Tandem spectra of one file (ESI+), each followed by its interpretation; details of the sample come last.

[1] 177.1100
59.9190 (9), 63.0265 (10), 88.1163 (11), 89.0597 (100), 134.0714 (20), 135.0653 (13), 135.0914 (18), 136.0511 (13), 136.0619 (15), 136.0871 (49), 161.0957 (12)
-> The ion at 89.0597 would be the monomer if this is a proton-bound dimer. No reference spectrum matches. No formula scored well. tR 11.7 min.

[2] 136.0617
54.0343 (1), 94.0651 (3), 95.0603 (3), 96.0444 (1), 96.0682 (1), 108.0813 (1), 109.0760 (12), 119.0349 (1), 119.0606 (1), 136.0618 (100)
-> Ion formula C5H6N5+; adduct and structure open. tR 11.7 min.

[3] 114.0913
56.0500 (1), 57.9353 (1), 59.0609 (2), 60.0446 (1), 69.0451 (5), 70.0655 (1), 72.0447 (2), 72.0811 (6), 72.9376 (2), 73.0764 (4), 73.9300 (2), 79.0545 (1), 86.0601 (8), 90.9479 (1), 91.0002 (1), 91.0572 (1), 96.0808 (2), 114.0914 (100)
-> Ion formula C6H12NO+; adduct and structure open. tR 11.7 min.

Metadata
Sample origin: Mus musculus
MS platform: Q Exactive
Preparation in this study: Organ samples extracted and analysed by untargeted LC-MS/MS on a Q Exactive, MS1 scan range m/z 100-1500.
Material: lung
Sex: female
Dataset: ABX 3D Mouse Plates 22-28
MassIVE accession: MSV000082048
